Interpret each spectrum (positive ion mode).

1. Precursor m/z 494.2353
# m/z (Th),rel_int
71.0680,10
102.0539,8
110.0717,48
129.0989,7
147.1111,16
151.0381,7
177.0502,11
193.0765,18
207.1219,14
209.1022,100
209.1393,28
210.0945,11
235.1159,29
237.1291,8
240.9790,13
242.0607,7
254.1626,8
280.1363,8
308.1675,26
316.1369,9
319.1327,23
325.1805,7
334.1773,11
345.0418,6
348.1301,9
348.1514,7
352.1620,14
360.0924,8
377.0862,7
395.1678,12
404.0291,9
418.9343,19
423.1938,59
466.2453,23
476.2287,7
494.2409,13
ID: Fragments: 308.1675 C9H22N7O5+, 209.1393 C10H17N4O+, 110.0717 C5H8N3+. Ion formula probably C21H32N7O7+.

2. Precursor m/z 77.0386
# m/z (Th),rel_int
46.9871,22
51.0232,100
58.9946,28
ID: Ion formula probably C6H5+.

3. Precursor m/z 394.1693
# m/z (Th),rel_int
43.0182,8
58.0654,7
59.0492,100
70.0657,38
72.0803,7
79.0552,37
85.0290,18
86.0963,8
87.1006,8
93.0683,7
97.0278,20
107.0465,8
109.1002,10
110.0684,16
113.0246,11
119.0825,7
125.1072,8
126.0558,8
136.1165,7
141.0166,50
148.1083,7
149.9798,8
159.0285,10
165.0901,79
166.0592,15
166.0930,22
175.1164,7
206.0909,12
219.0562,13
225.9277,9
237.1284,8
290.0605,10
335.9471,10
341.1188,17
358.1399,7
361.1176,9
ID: Fragments with one fitting formula: 159.0285 C6H7O5+, 125.1072 C7H13N2+, 86.0963 C5H12N+, 72.0803 C4H10N+, 59.0492 C3H7O+, 58.0654 C3H8N+, 43.0182 C2H3O+. No formula scored well. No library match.

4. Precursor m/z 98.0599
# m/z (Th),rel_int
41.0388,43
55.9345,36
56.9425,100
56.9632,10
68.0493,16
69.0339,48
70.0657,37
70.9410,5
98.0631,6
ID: Losses from the precursor: CO to 70.0657, CH2O to 68.0493. Fragments: 70.0657 C4H8N+, 69.0339 C4H5O+, 68.0493 C4H6N+, 41.0388 C3H5+. Likely formula C5H7NO ([M+H]+, ion C5H8NO+). Much of the strong signal is not assigned to this ion.

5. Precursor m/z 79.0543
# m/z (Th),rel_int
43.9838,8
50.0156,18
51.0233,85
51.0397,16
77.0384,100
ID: Losses from the precursor: C2H4 to 51.0233. Ion formula probably C6H7+.

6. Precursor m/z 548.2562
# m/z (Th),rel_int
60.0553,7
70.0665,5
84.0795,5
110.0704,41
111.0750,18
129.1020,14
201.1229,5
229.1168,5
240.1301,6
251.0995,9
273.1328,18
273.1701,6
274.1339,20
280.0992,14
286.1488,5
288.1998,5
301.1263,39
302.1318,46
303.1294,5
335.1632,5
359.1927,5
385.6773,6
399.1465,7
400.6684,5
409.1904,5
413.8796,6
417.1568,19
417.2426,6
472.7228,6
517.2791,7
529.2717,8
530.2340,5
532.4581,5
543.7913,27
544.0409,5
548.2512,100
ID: Fragments with one fitting formula: 129.1020 C6H13N2O+, 110.0704 C5H8N3+. Possible markers: 110.0704 (histidine immonium). No formula scored well. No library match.

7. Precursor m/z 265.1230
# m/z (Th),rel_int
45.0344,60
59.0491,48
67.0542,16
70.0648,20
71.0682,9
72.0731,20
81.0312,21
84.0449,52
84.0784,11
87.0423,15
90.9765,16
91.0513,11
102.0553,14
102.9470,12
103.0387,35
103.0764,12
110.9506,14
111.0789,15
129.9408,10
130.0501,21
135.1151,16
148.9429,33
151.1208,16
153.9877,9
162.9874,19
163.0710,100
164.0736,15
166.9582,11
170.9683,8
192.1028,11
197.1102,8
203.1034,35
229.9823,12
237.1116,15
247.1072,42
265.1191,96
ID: Fragments with one fitting formula: 130.0501 C5H8NO3+, 103.0387 C4H7O3+, 102.0553 C4H8NO2+, 84.0449 C4H6NO+, 70.0648 C4H8N+, 67.0542 C5H7+, 59.0491 C3H7O+. Possible markers: 84.0449 (glutamate or glutamine fragment), 70.0648 (proline immonium). No formula scored well. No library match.

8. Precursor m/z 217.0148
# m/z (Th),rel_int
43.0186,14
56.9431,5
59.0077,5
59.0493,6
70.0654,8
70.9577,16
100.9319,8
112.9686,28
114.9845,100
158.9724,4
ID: Likely inorganic or metal-containing ion.

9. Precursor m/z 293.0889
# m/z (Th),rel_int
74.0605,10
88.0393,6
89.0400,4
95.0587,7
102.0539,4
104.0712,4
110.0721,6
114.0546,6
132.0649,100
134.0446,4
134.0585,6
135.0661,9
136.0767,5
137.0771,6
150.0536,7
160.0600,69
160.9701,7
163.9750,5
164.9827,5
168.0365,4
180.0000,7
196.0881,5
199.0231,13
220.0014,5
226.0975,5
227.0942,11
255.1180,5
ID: Fragments with one fitting formula: 160.0600 C6H10NO4+, 135.0661 C6H7N4+, 132.0649 C5H10NO3+, 114.0546 C5H8NO2+, 88.0393 C3H6NO2+, 74.0605 C3H8NO+. No formula scored well. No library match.

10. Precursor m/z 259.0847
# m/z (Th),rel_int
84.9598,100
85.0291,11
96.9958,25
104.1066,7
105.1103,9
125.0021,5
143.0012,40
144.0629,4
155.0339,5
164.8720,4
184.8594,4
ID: Fragments with one fitting formula: 104.1066 C5H14NO+. No formula scored well. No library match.

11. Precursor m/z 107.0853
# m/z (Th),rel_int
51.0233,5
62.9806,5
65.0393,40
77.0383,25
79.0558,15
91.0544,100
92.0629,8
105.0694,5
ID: Losses from the precursor: C3H6 to 65.0393. Ion formula probably C8H11+. The call may need more than this one scan.

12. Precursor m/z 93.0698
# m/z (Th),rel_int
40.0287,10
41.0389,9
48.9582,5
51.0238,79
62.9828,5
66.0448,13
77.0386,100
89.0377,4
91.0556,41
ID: Losses from the precursor: C3H6 to 51.0238. Ion formula probably C7H9+. The call may need more than this one scan.

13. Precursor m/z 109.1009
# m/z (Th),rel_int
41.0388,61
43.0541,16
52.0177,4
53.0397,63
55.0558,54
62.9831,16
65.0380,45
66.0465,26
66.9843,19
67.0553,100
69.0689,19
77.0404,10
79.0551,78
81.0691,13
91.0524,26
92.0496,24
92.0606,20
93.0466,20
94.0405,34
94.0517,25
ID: Losses from the precursor: C2H4 to 81.0691, C5H8 to 41.0388. Ion formula probably C8H13+. The call may need more than this one scan.

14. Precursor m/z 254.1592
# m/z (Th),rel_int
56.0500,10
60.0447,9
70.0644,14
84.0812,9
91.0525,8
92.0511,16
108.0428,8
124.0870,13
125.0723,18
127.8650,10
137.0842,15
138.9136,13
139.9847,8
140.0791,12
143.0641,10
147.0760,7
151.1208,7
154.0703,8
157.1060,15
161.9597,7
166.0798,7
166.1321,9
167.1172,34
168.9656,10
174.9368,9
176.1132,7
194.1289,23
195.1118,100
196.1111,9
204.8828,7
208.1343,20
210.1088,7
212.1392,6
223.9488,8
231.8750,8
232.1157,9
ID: Ion formula probably C10H24NO6+. The call may need more than this one scan. Much of the strong signal is not assigned to this ion.

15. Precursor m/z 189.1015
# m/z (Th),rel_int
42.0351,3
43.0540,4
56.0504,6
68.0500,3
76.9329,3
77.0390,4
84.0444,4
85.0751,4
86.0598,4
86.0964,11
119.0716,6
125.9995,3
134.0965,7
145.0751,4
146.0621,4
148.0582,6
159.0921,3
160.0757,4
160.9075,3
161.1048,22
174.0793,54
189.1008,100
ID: Fragments with one fitting formula: 145.0751 C9H9N2+, 134.0965 C9H12N+, 86.0964 C5H12N+, 86.0598 C4H8NO+, 84.0444 C4H6NO+, 77.0390 C6H5+, 43.0540 C3H7+. Possible markers: 86.0964 (leucine or isoleucine immonium). No formula scored well. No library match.

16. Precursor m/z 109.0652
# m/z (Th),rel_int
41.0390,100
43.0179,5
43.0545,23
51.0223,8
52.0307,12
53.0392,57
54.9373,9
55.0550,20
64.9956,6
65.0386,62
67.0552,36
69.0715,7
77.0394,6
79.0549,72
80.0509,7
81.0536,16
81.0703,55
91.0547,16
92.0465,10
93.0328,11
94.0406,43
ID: Losses from the precursor: H2O to 91.0547, CO to 81.0703, CH2O to 79.0549, C2H2O to 67.0552. Fragments: 81.0703 C6H9+, 79.0549 C6H7+, 65.0386 C5H5+, 53.0392 C4H5+, 43.0545 C3H7+, 41.0390 C3H5+. Ion formula probably C7H9O+.

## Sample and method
Organism: Homo sapiens
Instrument: 6545 Q-TOF LC/MS
Dataset: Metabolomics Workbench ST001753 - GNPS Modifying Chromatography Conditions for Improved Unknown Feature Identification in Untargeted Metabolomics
